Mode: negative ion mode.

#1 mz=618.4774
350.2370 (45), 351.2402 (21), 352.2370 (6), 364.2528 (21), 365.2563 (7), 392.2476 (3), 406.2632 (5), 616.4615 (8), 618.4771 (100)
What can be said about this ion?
Best ion formula, uncertain: C34H68NO6S-. Likely class: Fatty Acyls. Energy setting: 28.
Assigned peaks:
350.2370 C17H36NO4S-
364.2528 C18H38NO4S-
392.2476 C19H38NO5S-
406.2632 C20H40NO5S-
618.4771 C34H68NO6S- precursor

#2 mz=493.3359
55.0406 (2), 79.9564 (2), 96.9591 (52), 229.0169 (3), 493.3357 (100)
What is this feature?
Tentatively beta-Sitosteryl sulfate, CCC(CCC(C)C1CCC2C3CC=C4CC(OS(=O)(=O)O)CCC4(C)C3CCC12C)C(C)C or a related isomer (C29H50O4S, [M-H]-). Energy setting: 28.
Candidates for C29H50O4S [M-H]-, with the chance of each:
beta-Sitosteryl sulfate, CCC(CCC(C)C1CCC2C3CC=C4CC(OS(=O)(=O)O)CCC4(C)C3CCC12C)C(C)C, p=42%
CCC(CCC(C)C1CCC2C3=CCC4CC(OS(=O)(=O)O)CCC4(C)C3CCC21C)C(C)C, p=4%
something else, p=54%
Assigned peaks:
96.9591 HO4S-
493.3357 C29H49O4S- precursor

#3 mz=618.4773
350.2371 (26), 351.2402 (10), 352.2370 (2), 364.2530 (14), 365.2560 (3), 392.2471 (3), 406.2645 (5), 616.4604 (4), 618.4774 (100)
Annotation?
Best ion formula, uncertain: C34H68NO6S-. Likely class: Fatty Acyls. Energy setting: 28.
Assigned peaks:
350.2371 C17H36NO4S-
364.2530 C18H38NO4S-
392.2471 C19H38NO5S-
618.4774 C34H68NO6S- precursor

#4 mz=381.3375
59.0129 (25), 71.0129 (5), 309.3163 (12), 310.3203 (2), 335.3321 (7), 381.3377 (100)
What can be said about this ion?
Best ion formula, uncertain: C24H45O3-. A better scan would help confirm this. Energy setting: 28.
Assigned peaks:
59.0129 C2H3O2-
71.0129 C3H3O2-
309.3163 C21H41O- loss of C3H4O2
335.3321 C23H43O- loss of CH2O2
381.3377 C24H45O3- precursor

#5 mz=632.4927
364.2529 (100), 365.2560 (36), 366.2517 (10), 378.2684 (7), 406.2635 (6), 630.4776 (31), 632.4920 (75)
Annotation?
Ion C35H70NO6S-, likely [M-H]- of C35H71NO6S; structure open. Likely class: Fatty Acyls. Energy setting: 28.
Candidates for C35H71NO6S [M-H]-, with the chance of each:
CC(C)CCCCCCCCCCCCC(O)C(CS(=O)(=O)O)NC(=O)CC(O)CCCCCCCCCCCC(C)C (in silico), p=19%
something else, p=81%
Assigned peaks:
364.2529 C18H38NO4S-
378.2684 C19H40NO4S-
406.2635 C20H40NO5S-
632.4920 C35H70NO6S- precursor

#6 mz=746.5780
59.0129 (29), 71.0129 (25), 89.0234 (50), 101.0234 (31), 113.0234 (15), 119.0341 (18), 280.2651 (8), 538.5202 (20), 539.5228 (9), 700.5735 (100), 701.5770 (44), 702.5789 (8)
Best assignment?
Best ion formula, uncertain: C41H80NO10-. Energy setting: 28.
Assigned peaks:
59.0129 C2H3O2-
71.0129 C3H3O2-
89.0234 C3H5O3-
101.0234 C4H5O3-
113.0234 C5H5O3-
119.0341 C4H7O4-
280.2651 C18H34NO-
538.5202 C34H68NO3-
700.5735 C40H78NO8- loss of CH2O2

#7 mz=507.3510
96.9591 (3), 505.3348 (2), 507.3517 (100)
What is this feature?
Best ion formula, uncertain: C30H51O4S-. Energy setting: 28.
Candidates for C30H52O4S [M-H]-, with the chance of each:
CC(C)CCCC(C)C1CCC2(C)C1(C)CCC1(C)C3(C)CCC(OS(=O)(=O)O)CC3=CCC12C, p=11%
something else, p=89%
Assigned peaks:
96.9591 HO4S-
507.3517 C30H51O4S- precursor

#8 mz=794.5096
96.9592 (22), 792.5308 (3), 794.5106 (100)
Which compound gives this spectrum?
Ion C40H76NO12S-, likely [M-H]- of C40H77NO12S; structure open. Likely class: Sphingolipids. Energy setting: 28.
Assigned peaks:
96.9592 HO4S-
794.5106 C40H76NO12S- precursor

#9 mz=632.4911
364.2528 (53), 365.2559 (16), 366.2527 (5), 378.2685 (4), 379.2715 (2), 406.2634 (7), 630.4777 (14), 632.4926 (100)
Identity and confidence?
Ion C35H70NO6S-, likely [M-H]- of C35H71NO6S; structure open. Likely class: Fatty Acyls. Energy setting: 28.
Candidates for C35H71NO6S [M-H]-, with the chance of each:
CC(C)CCCCCCCCCCCCC(O)C(CS(=O)(=O)O)NC(=O)CC(O)CCCCCCCCCCCC(C)C (in silico), p=19%
something else, p=81%
Assigned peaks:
364.2528 C18H38NO4S-
378.2685 C19H40NO4S-
406.2634 C20H40NO5S-
632.4926 C35H70NO6S- precursor

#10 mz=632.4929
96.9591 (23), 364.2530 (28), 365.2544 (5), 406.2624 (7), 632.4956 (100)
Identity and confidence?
Ion C35H70NO6S-, likely [M-H]- of C35H71NO6S; structure open. Likely class: Fatty Acyls. A better scan would help confirm this. Energy setting: 28.
Candidates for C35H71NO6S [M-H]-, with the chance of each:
CC(C)CCCCCCCCCCCCC(O)C(CS(=O)(=O)O)NC(=O)CC(O)CCCCCCCCCCCC(C)C (in silico), p=14%
something else, p=86%
Assigned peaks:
96.9591 HO4S-
364.2530 C18H38NO4S-
406.2624 C20H40NO5S-
632.4956 C35H70NO6S- precursor
